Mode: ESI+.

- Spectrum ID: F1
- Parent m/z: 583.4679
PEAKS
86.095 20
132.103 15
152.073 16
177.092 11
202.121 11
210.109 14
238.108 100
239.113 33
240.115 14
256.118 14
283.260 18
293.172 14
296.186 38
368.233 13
Low-mass fragments fit 132.103 C6H14NO2+. Formula: undetermined. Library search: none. RT = 585 s

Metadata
Source given for the study: Homo sapiens
MS platform: maXis
Preparation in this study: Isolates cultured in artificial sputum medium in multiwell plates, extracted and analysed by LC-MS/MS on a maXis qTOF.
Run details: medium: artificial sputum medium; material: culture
Title: CF Strains ASM Media
MassIVE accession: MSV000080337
